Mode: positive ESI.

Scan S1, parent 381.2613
381.2621:100 = C20H38NaO5+ (precursor)
321.2391:26 = C18H34NaO3+ (C2H4O2 lost)
321.2025:3 = C17H30NaO4+ (C3H8O lost)
149.1326:2 = C11H17+
147.0802:1 = C10H11O+
123.1168:3 = C9H15+
121.1013:4 = C9H13+
121.0648:2 = C8H9O+
118.0862:17
117.0546:2 = C5H9O3+
109.1011:8 = C8H13+
100.0758:9
95.0855:11 = C7H11+
85.1014:2 = C6H13+
83.0857:4 = C6H11+
81.0702:8 = C6H9+
72.0811:20
71.0858:3 = C5H11+
69.0702:4 = C5H9+
67.0546:3 = C5H7+
57.0704:4 = C4H9+
55.0547:2 = C4H7+
Ion C20H38NaO5+, likely [M+Na]+ of C20H38O5; structure open. Class: Fatty Acyls. This scan alone may not settle the call. Retention 7.5 min.

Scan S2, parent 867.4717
159.1165:28 = C12H15+
147.1170:30 = C11H15+
145.1012:32 = C11H13+
135.1167:32 = C10H15+
133.1009:42
133.0859:51
131.0855:37 = C10H11+
121.1012:52 = C9H13+
119.0855:46 = C9H11+
117.0699:29 = C9H9+
109.1011:34 = C8H13+
107.0855:47 = C8H11+
105.0698:46 = C8H9+
95.0855:77 = C7H11+
93.0699:73 = C7H9+
91.0542:54 = C7H7+
89.0597:100 = C4H9O2+
87.0440:49 = C4H7O2+
81.0700:71 = C6H9+
79.0544:47 = C6H7+
71.0859:30 = C5H11+
67.0546:60 = C5H7+
Tentative composition C43H72NaO16+. This ion alone may not settle the call. Retention 7.5 min.

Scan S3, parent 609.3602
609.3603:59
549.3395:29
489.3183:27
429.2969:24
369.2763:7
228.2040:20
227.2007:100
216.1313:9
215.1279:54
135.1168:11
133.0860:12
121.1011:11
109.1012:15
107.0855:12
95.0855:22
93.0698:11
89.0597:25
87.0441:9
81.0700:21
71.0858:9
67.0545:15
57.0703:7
Mass differences fit C2H4O2 to 549.3395, C6H12O6 to 429.2969. Low-mass fragments fit 135.1168 C10H15+, 121.1011 C9H13+, 109.1012 C8H13+, 107.0855 C8H11+, 95.0855 C7H11+, 93.0698 C7H9+, 89.0597 C4H9O2+, 87.0441 C4H7O2+, 81.0700 C6H9+, 71.0858 C5H11+, 67.0545 C5H7+, 57.0703 C4H9+. Possible markers: 89.0597 (polyethylene glycol unit). Tentative formulas, best first: C31H54NaO10+ (91% of fragment height). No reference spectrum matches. Retention 7.5 min.

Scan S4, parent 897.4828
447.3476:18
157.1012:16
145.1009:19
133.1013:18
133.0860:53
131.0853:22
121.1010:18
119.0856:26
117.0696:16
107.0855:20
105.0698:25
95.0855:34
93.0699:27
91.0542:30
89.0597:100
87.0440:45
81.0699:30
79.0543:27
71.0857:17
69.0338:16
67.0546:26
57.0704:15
Low-mass fragments fit 157.1012 C12H13+, 145.1009 C11H13+, 131.0853 C10H11+, 121.1010 C9H13+, 119.0856 C9H11+, 117.0696 C9H9+, 107.0855 C8H11+, 105.0698 C8H9+, 95.0855 C7H11+, 93.0699 C7H9+, 91.0542 C7H7+, 89.0597 C4H9O2+, 87.0440 C4H7O2+, 81.0699 C6H9+, 79.0543 C6H7+, 71.0857 C5H11+, 69.0338 C4H5O+, 67.0546 C5H7+, 57.0704 C4H9+. Possible markers: 91.0542 (benzyl or tropylium), 89.0597 (polyethylene glycol unit). No confident formula. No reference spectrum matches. Retention 7.5 min.

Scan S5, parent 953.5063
171.1172:38 = C13H15+
159.1174:38 = C12H15+
147.1166:35 = C11H15+
145.1013:50 = C11H13+
135.1166:34 = C10H15+
133.1011:52
133.0860:44
131.0855:60 = C10H11+
121.1011:61 = C9H13+
119.0856:78 = C9H11+
117.0701:42 = C9H9+
109.1012:45 = C8H13+
107.0857:55 = C8H11+
105.0699:73 = C8H9+
95.0855:99 = C7H11+
93.0699:100 = C7H9+
91.0542:84 = C7H7+
89.0598:91 = C4H9O2+
87.0442:56 = C4H7O2+
81.0700:90 = C6H9+
79.0544:74 = C6H7+
67.0546:73 = C5H7+
Ion C47H78NaO18+, likely [M+Na]+ of C47H78O18; structure open. This ion alone may not settle the call. Retention 7.5 min.

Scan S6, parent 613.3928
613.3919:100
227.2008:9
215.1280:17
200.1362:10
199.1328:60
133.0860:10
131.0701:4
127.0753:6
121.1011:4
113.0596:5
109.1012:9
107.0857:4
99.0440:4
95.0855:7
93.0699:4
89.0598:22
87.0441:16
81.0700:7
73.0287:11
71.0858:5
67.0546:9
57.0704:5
Tentative formulas, best first: C33H57O10+ (95% of fragment height). The first would be C33H56O10 as [M+H]+. Under C33H57O10+: peaks explained: 227.2008 C14H27O2+, 215.1280 C11H19O4+, 199.1328 C11H19O3+, 131.0701 C6H11O3+, 127.0753 C7H11O2+, 121.1011 C9H13+, 113.0596 C6H9O2+, 109.1012 C8H13+, 107.0857 C8H11+, 99.0440 C5H7O2+, 95.0855 C7H11+, 93.0699 C7H9+, 89.0598 C4H9O2+, 87.0441 C4H7O2+, 81.0700 C6H9+, 73.0287 C3H5O2+, 71.0858 C5H11+, 67.0546 C5H7+, 57.0704 C4H9+. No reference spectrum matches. Retention 7.5 min.

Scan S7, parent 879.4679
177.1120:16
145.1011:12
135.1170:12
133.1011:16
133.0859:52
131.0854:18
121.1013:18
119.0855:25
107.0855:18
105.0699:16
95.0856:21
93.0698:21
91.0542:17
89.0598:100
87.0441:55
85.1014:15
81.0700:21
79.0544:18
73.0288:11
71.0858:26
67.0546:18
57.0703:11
Low-mass fragments fit 145.1011 C11H13+, 135.1170 C10H15+, 131.0854 C10H11+, 121.1013 C9H13+, 119.0855 C9H11+, 107.0855 C8H11+, 105.0699 C8H9+, 95.0856 C7H11+, 93.0698 C7H9+, 91.0542 C7H7+, 89.0598 C4H9O2+, 87.0441 C4H7O2+, 85.1014 C6H13+, 81.0700 C6H9+, 79.0544 C6H7+, 73.0288 C3H5O2+, 71.0858 C5H11+, 67.0546 C5H7+, 57.0703 C4H9+. Possible markers: 91.0542 (benzyl or tropylium), 89.0598 (polyethylene glycol unit). No confident formula. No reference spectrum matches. Retention 7.5 min.

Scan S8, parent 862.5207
365.3202:49 = C27H41+
173.1324:32 = C13H17+
161.1325:33 = C12H17+
159.1171:33 = C12H15+
147.1168:34 = C11H15+
145.1014:35 = C11H13+
135.1167:40 = C10H15+
133.1011:39
133.0860:55
131.0856:36 = C10H11+
121.1012:45 = C9H13+
119.0856:41 = C9H11+
109.1012:37 = C8H13+
107.0855:40 = C8H11+
105.0698:30 = C8H9+
95.0855:54 = C7H11+
93.0699:47 = C7H9+
89.0598:100 = C4H9O2+
87.0442:40 = C4H7O2+
81.0700:64 = C6H9+
79.0544:31 = C6H7+
67.0546:38 = C5H7+
Tentative composition C43H76NO16+. This scan alone may not settle the call. Retention 7.5 min.

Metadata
Organism: Homo sapiens
Mass spectrometer: Q Exactive
Study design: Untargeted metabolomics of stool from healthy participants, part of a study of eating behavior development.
Sample metadata: clinical group: healthy; extract: ethanol-water (9:1); method: C18 RP-UHPLC, Q Exactive, positive mode; material: stool
Project: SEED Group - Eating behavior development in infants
